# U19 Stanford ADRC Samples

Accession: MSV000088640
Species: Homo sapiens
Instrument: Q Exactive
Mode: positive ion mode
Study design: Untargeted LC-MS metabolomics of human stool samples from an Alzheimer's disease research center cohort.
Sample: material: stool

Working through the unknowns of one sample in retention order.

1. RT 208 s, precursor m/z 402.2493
# tall
349.2014 [C20H29O5+ loss of 2 H2O + NH3]; 277.1272; 276.1230; 99.0441 [C5H7O2+]
# medium
367.2111 [C20H31O6+ loss of H2O + NH3]; 183.1019 [C10H15O3+]; 167.0708 [C9H11O3+]; 165.0909 [C10H13O2+]; 133.1015 [C10H13+]; 123.0806 [C8H11O+]; 109.0648 [C7H9O+]; 107.0856 [C8H11+]; 95.0855 [C7H11+]; 95.0491 [C6H7O+]
Interpretation: C20H36NO7+; most likely C20H32O7 as [M+NH4]+. No structure assigned.

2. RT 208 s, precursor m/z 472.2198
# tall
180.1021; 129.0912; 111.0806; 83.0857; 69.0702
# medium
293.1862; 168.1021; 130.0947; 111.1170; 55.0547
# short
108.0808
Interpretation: Fragments with one fitting formula: 129.0912 C7H13O2+, 111.1170 C8H15+, 111.0806 C7H11O+, 83.0857 C6H11+, 69.0702 C5H9+, 55.0547 C4H7+.

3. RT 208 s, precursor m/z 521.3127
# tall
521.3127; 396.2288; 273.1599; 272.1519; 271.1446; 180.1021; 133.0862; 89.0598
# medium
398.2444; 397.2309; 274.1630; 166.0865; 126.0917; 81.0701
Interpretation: Fragments with one fitting formula: 133.0862 C6H13O3+, 126.0917 C7H12NO+, 89.0598 C4H9O2+, 81.0701 C6H9+.

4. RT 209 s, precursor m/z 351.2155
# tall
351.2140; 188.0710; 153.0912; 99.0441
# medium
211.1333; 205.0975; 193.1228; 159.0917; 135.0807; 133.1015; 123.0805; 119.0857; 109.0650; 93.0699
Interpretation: Fragments with one fitting formula: 159.0917 C10H11N2+, 135.0807 C9H11O+, 133.1015 C10H13+, 123.0805 C8H11O+, 119.0857 C9H11+, 109.0650 C7H9O+, 99.0441 C5H7O2+, 93.0699 C7H9+.

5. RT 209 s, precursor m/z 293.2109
# tall
275.2005 [C18H27O2+ loss of H2O]; 171.1381 [C10H19O2+ loss of C8H10O]; 168.1020; 127.1119 [C8H15O+ loss of C10H14O2]; 125.0963 [C8H13O+ loss of C10H16O2]; 123.0806 [C8H11O+ loss of C10H18O2]; 108.0809; 107.0856 [C8H11+ loss of C10H18O3]; 93.0700 [C7H9+]
# medium
259.1543; 133.1015 [C10H13+ loss of C8H16O3]; 119.0857 [C9H11+ loss of C9H18O3]; 105.0701 [C8H9+ loss of C10H20O3]; 95.0856 [C7H11+ loss of C11H18O3]
Interpretation: Composition C18H29O3+; not identified further.

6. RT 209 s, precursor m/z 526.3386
# tall
455.2796 [C28H39O5+ loss of H9NO3]; 415.2487 [C25H35O5+ loss of C3H13NO3]; 207.1381 [C13H19O2+]; 180.1021 [C10H14NO2+]; 147.1171 [C11H15+]; 133.1015 [C10H13+]; 121.1014 [C9H13+]; 115.0755 [C6H11O2+]; 109.1013 [C8H13+]; 107.0856 [C8H11+]; 99.0805 [C6H11O+]; 95.0855 [C7H11+]; 93.0700 [C7H9+]; 81.0701 [C6H9+]
Interpretation: Ion formula probably C28H48NO8+.

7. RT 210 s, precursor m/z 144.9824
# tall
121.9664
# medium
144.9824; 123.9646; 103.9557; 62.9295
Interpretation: Likely inorganic or metal-containing ion.

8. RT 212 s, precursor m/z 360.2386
# tall
236.1283
# medium
163.0755 [C10H11O2+ loss of C8H23NO4]; 143.1069 [C8H15O2+]; 125.0963 [C8H13O+]; 123.0807 [C8H11O+]; 121.1014 [C9H13+]; 109.1013 [C8H13+]; 107.0856 [C8H11+]; 101.0599 [C5H9O2+]; 99.0441 [C5H7O2+]; 95.0856 [C7H11+]; 93.0700 [C7H9+]; 85.0286 [C4H5O2+]; 81.0701 [C6H9+]
Interpretation: C18H34NO6+; most likely C18H30O6 as [M+NH4]+. No structure assigned.

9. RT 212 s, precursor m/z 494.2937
# tall
479.2642; 461.2536; 425.2324; 414.3368 [C27H44NO2+ loss of SO3]; 407.2218; 247.1694 [C16H23O2+]; 99.0441 [C5H7O2+]
# medium
415.3399; 396.3263 [C27H42NO+ loss of H2O4S]; 229.1588 [C16H21O+]; 207.1383 [C13H19O2+]; 205.1226 [C13H17O2+]; 187.1485 [C14H19+]; 71.0495 [C4H7O+]
Interpretation: Ion formula probably C27H44NO5S+.

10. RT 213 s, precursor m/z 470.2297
# tall
345.1446 [C18H21N2O5+ loss of C7H11NO]
# medium
346.1480; 180.1022 [C10H14NO2+]; 129.0913 [C7H13O2+]; 127.1120 [C8H15O+]; 125.0963 [C8H13O+]; 109.1014 [C8H13+]; 83.0856 [C6H11+]; 69.0702 [C5H9+]
# short
215.1280; 143.1068; 111.1170; 111.0806 [C7H11O+]; 97.1013
Interpretation: Ion formula probably C25H32N3O6+. Another ion of the same compound would help confirm this.

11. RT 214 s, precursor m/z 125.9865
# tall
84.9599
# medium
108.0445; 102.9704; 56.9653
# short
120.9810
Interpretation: Reads as calcium adduct ion (CaC3H4NO2+).

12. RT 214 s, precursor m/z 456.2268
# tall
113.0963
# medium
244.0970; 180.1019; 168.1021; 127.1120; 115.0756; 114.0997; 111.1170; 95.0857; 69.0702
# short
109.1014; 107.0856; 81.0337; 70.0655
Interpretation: Fragments with one fitting formula: 127.1120 C8H15O+, 115.0756 C6H11O2+, 113.0963 C7H13O+, 111.1170 C8H15+, 95.0857 C7H11+, 69.0702 C5H9+. Tentative formulas, best first: C19H38NO9S+, score 0.20.

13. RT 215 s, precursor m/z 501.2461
# tall
501.2461 [C26H38NaO8+ (precursor)]; 143.1070 [C8H15O2+]; 125.0964 [C8H13O+]; 97.1013 [C7H13+]
# medium
323.0795; 180.1022; 144.1103; 126.0997; 107.0856 [C8H11+]; 98.1046; 83.0857 [C6H11+]; 81.0701 [C6H9+]; 69.0703 [C5H9+]; 55.0548 [C4H7+]
Interpretation: Ion formula probably C26H38NaO8+. Another ion of the same compound would help confirm this.

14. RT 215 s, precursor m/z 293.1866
# tall
168.1021 [C9H14NO2+ loss of C7H11NO]
# medium
293.1863 [C16H25N2O3+ (precursor)]; 209.1174 [C12H17O3+ loss of C4H8N2]; 193.1590 [C13H21O+ loss of C3H4N2O2]; 171.1381 [C10H19O2+ loss of C6H6N2O]; 169.1056; 150.0915 [C9H12NO+ loss of C7H13NO2]; 127.1120 [C8H15O+ loss of C8H10N2O2]; 126.0915 [C7H12NO+ loss of C9H13NO2]; 123.0806 [C8H11O+ loss of C8H14N2O2]; 108.0809 [C7H10N+ loss of C9H15NO3]; 107.0856 [C8H11+ loss of C8H14N2O3]; 83.0857 [C6H11+]
# short
133.1015 [C10H13+ loss of C6H12N2O3]
Interpretation: Composition C16H25N2O3+; not identified further. A better scan would help confirm this.

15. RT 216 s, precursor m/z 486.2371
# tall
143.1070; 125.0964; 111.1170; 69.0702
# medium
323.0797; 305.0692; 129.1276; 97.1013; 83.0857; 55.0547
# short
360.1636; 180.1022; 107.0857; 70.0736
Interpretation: Fragments with one fitting formula: 143.1070 C8H15O2+, 129.1276 C8H17O+, 125.0964 C8H13O+, 111.1170 C8H15+, 97.1013 C7H13+, 83.0857 C6H11+, 69.0702 C5H9+, 55.0547 C4H7+.

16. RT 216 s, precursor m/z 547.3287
# tall
298.1678 [C18H22N2O2+•]; 297.1599 [C18H21N2O2+]; 272.1521 [C16H20N2O2+•]
# medium
547.3280 [C32H43N4O4+ (precursor)]; 423.2487; 422.2442 [C25H32N3O3+ loss of C7H11NO]; 299.1715; 283.1444 [C17H19N2O2+]; 273.1556; 271.1442 [C16H19N2O2+]; 180.1022 [C10H14NO2+]; 126.0915 [C7H12NO+]; 83.0858 [C6H11+]; 55.0547 [C4H7+]
Interpretation: Ion formula probably C32H43N4O4+. A better scan would help confirm this.

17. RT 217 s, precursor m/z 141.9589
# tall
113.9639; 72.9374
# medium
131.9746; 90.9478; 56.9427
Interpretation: Likely inorganic or metal-containing ion.

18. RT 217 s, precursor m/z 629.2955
# tall
327.1316; 303.1704 [C17H23N2O3+]; 204.0636 [C9H11NNaO3+]; 202.0844 [C10H13NNaO2+]; 180.1021 [C10H14NO2+]
# medium
328.1349; 325.1524; 304.1732; 191.0558; 184.0975 [C9H14NO3+]; 181.1054; 168.1022 [C9H14NO2+]; 166.0867 [C9H12NO2+]; 126.0916 [C7H12NO+]
Interpretation: Ion formula probably C33H42N4NaO7+.

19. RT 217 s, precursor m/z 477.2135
# tall
220.9729 [C4H6NaO7S+]; 202.9626 [C4H4NaO6S+]
# medium
349.0934 [C12H22NaO8S+ loss of C8H16O]; 331.0824 [C12H20NaO7S+ loss of C8H18O2]; 251.1257 [C12H20NaO4+]; 249.1098; 180.1023; 169.1202 [C8H18NaO2+]; 133.0863 [C6H13O3+]; 109.1014 [C8H13+]; 99.0442 [C5H7O2+]; 89.0598 [C4H9O2+]; 71.0494 [C4H7O+]; 69.0702 [C5H9+]
Interpretation: C20H38NaO9S+; most likely C20H38O9S as [M+Na]+. No structure assigned.

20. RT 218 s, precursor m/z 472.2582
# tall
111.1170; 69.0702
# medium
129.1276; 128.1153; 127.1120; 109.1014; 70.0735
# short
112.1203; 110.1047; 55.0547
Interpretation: Fragments with one fitting formula: 129.1276 C8H17O+, 127.1120 C8H15O+, 111.1170 C8H15+, 109.1014 C8H13+, 69.0702 C5H9+. Tentative formulas, best first: C20H44NO7P2+, score 0.34.

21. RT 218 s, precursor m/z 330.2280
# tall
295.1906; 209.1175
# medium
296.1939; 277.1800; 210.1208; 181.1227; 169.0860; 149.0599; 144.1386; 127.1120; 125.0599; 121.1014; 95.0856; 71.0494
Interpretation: C17H32NO5+; most likely C17H28O5 as [M+NH4]+. No structure assigned.

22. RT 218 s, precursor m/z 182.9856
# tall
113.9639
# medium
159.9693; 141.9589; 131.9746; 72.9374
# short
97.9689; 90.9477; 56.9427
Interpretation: Likely inorganic or metal-containing ion.

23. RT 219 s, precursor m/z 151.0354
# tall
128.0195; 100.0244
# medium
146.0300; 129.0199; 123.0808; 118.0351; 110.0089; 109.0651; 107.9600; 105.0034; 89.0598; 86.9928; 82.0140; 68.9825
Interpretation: Reads as magnesium adduct ion (MgC5H7N2O2+).

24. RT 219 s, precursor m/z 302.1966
# tall
180.1021; 145.0862 [C7H13O3+ loss of C8H15NO2]; 99.0441 [C5H7O2+]
# medium
267.1593 [C15H23O4+ loss of H2O + NH3]; 249.1488 [C15H21O3+ loss of 2 H2O + NH3]; 221.1540 [C14H21O2+ loss of CH7NO3]; 207.1382 [C13H19O2+ loss of C2H9NO3]; 147.1171 [C11H15+ loss of C4H13NO5]; 121.1012 [C9H13+ loss of C6H15NO5]; 119.0858 [C9H11+ loss of C6H17NO5]; 109.1013 [C8H13+ loss of C7H15NO5]; 107.0857 [C8H11+ loss of C7H17NO5]; 85.0649 [C5H9O+]; 81.0701 [C6H9+]
Interpretation: C15H28NO5+; most likely C15H24O5 as [M+NH4]+. No structure assigned.

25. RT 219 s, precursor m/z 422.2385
# tall
387.2017 [C19H31O8+ loss of H2O + NH3]; 231.1229 [C11H19O5+ loss of C8H17NO4]; 227.1279 [C12H19O4+ loss of C7H17NO5]; 217.1073 [C10H17O5+]; 213.1125 [C11H17O4+]; 175.0968 [C8H15O4+]; 83.0857 [C6H11+]
# medium
245.1386 [C12H21O5+ loss of C7H15NO4]; 189.1125 [C9H17O4+]; 157.0861 [C8H13O3+]; 143.0706 [C7H11O3+]; 125.0964 [C8H13O+]; 111.0806 [C7H11O+]; 69.0702 [C5H9+]
Interpretation: Ion formula probably C19H36NO9+.

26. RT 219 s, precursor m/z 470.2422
# tall
127.1120 [C8H15O+]; 109.1014 [C8H13+]; 69.0702 [C5H9+]
# medium
128.1153; 111.1170 [C8H15+]
# short
110.1047; 83.0857
Interpretation: Ion formula probably C20H40NO9S+. Another ion of the same compound would help confirm this.

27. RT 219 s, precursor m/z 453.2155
# tall
127.1120 [C8H15O+]; 109.1014 [C8H13+]; 69.0702 [C5H9+]
# medium
128.1153; 111.1170 [C8H15+]
# short
129.1276; 110.1047; 83.0857 [C6H11+]; 67.0546; 55.0547
Interpretation: Ion formula probably C20H37O9S+. Another ion of the same compound would help confirm this.

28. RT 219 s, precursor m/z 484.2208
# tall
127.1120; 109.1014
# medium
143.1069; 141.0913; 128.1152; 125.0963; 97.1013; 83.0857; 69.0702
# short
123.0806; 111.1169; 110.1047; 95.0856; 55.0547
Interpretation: Fragments with one fitting formula: 143.1069 C8H15O2+, 141.0913 C8H13O2+, 127.1120 C8H15O+, 125.0963 C8H13O+, 109.1014 C8H13+, 97.1013 C7H13+, 83.0857 C6H11+, 69.0702 C5H9+. Tentative formulas, best first: C22H35N3O7P+, score 0.27.

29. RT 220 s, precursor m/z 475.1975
# tall
249.1099 [C12H18NaO4+]; 127.1120 [C8H15O+]; 109.1014 [C8H13+]; 69.0702 [C5H9+]
# medium
347.0771 [C12H20NaO8S+ loss of C8H16O]; 329.0667 [C12H18NaO7S+ loss of C8H18O2]; 250.1131; 220.9728 [C4H6NaO7S+]; 202.9627 [C4H4NaO6S+]; 167.1044 [C8H16NaO2+]; 133.0862 [C6H13O3+]; 111.1171 [C8H15+]; 89.0598 [C4H9O2+]; 70.0736
Interpretation: Ion formula probably C20H36NaO9S+.
